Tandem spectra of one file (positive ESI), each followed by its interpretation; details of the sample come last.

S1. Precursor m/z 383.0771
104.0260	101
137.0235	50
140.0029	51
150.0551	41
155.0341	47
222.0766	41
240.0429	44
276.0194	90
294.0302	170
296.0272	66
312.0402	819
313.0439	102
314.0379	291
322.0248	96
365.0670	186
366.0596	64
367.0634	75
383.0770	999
[M+H]+ of C14H20Cl2N2O6, probably Bactobolin, CC(N)C(=O)NC1C2C(=C(O)CC(O)C2O)C(=O)OC1(C)C(Cl)Cl. Class: Benzopyrans. Estimated probability 0.71. RT = 1.4 min.
Peak assignments: 104.0260 C4H7ClN+; 137.0235 C7H5O3+; 140.0029 C4H8Cl2N+; 150.0551 C8H8NO2+; 155.0341 C7H7O4+; 222.0766 C11H12NO4+; 240.0429 C11H11ClNO3+; 276.0194 C11H12Cl2NO3+; 294.0302 C11H14Cl2NO4+ loss of C3H7NO2; 312.0402 C11H16Cl2NO5+ (piece *NC1C2C(=C(O)CC(O)C2O)C(=O)OC1(C)C(Cl)Cl); 322.0248 C12H14Cl2NO5+ loss of C2H7NO; 365.0670 C14H19Cl2N2O5+ loss of H2O; 383.0770 C14H21Cl2N2O6+ precursor
Structure candidates for C14H20Cl2N2O6 [M+H]+, most likely first: Bactobolin, CC(N)C(=O)NC1C2C(=C(O)CC(O)C2O)C(=O)OC1(C)C(Cl)Cl 0.71; CC(N)C(=O)NC1C2C(=O)C(=O)C(O)C(O)C2COC1(C)C(Cl)Cl 0.03; something else 0.26

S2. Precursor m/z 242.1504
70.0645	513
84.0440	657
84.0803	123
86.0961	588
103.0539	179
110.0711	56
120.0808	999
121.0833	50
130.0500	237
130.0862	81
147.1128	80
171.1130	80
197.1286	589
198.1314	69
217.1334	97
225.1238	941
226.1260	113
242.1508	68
Tentatively CC(C)CC1NC(=O)C(CCC(N)=O)NC1=O or a related isomer (C11H19N3O3, [M+H]+). Estimated probability 0.56. RT = 1.2 min.
Peak assignments: 70.0645 C4H8N+; 84.0440 C4H6NO+; 84.0803 C5H10N+; 86.0961 C5H12N+; 103.0539 C8H7+; 110.0711 C5H8N3+; 120.0808 C8H10N+; 130.0500 C5H8NO3+; 130.0862 C6H12NO2+; 147.1128 C6H15N2O2+ loss of C5H5NO; 171.1130 C8H15N2O2+ loss of C3H5NO; 197.1286 C10H17N2O2+ loss of CH3NO; 225.1238 C11H17N2O3+ loss of NH3; 242.1508 C11H20N3O3+ precursor
Structure candidates for C11H19N3O3 [M+H]+, most likely first: CC(C)CC1NC(=O)C(CCC(N)=O)NC1=O 0.56; 3-(5-butan-2-yl-3,6-dioxopiperazin-2-yl)propanamide, CCC(C)C1NC(=O)C(CCC(N)=O)NC1=O (in silico) 0.03; something else 0.41

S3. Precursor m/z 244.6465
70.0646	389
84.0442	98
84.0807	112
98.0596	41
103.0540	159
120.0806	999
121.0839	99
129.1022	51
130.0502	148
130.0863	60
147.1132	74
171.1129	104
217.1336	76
Unknown. RT = 1.1 min

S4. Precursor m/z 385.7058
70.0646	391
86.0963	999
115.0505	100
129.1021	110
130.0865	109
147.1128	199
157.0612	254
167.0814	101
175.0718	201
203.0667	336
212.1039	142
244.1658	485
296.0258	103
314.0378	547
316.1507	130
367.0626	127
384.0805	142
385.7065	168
By mass alone: 167.0814 C8H11N2O2+, 157.0612 C6H9N2O3+, 147.1128 C6H15N2O2+, 130.0865 C6H12NO2+, 129.1021 C6H13N2O+, 115.0505 C4H7N2O2+, 86.0963 C5H12N+, 70.0646 C4H8N+. Commonly read as 86.0963 (leucine or isoleucine immonium), 70.0646 (proline immonium), though other structures fit. RT = 1.1 min

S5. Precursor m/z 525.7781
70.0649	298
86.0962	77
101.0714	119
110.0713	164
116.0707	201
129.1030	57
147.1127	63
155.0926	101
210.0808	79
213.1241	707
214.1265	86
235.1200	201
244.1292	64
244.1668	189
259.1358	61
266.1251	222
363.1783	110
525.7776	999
By mass alone: 155.0926 C6H11N4O+, 147.1127 C6H15N2O2+, 116.0707 C5H10NO2+, 110.0713 C5H8N3+, 101.0714 C4H9N2O+, 86.0962 C5H12N+, 70.0649 C4H8N+. Commonly read as 110.0713 (histidine immonium), 70.0649 (proline immonium), though other structures fit. RT = 1.1 min

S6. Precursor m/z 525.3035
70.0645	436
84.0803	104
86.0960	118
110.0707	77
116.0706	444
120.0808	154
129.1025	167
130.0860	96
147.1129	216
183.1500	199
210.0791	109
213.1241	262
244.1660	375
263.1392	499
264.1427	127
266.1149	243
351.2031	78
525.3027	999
By mass alone: 147.1129 C6H15N2O2+, 130.0860 C6H12NO2+, 129.1025 C6H13N2O+, 120.0808 C8H10N+, 116.0706 C5H10NO2+, 110.0707 C5H8N3+, 86.0960 C5H12N+, 84.0803 C5H10N+, 70.0645 C4H8N+. Commonly read as 120.0808 (phenylalanine immonium), 110.0707 (histidine immonium), 86.0960 (leucine or isoleucine immonium), though other structures fit. Formula candidates: C24H41N6O7+ (score 0.15, explains 95%). RT = 1.4 min

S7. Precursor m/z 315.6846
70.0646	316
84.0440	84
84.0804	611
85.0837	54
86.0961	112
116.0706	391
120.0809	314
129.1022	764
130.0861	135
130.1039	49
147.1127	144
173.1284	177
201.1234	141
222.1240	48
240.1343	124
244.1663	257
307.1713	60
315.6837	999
By mass alone: 86.0961 C5H12N+, 84.0804 C5H10N+, 84.0440 C4H6NO+, 70.0646 C4H8N+. Commonly read as 84.0804 (lysine or pipecolate immonium), 70.0646 (proline immonium), though other structures fit. RT = 1.4 min

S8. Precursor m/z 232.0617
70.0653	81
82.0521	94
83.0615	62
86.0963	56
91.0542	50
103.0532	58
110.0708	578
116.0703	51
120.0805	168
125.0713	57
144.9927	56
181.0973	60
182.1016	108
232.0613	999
[M+Na]+ of C7H15NO4S, probably 3[N-Morpholino]propane sulfonic acid, O=S(=O)(O)CCCN1CCOCC1. Estimated probability 0.83. RT = 1.3 min.
Peak assignments: 70.0653 C4H8N+; 86.0963 C5H12N+; 91.0542 C7H7+; 116.0703 C5H10NO2+; 144.9927 C3H6NaO3S+ loss of C4H9NO; 232.0613 C7H15NNaO4S+ precursor
Structure candidates for C7H15NO4S [M+Na]+, most likely first: 3[N-Morpholino]propane sulfonic acid, O=S(=O)(O)CCCN1CCOCC1 0.83; something else 0.17

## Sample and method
Source: Burkholderia thailandensis
Instrument: impact II
Preparation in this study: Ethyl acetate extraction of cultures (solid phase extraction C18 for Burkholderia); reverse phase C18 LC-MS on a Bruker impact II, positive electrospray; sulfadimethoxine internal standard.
Extract: ethyl acetate (100%)
Material: bacterial culture extract
Accession: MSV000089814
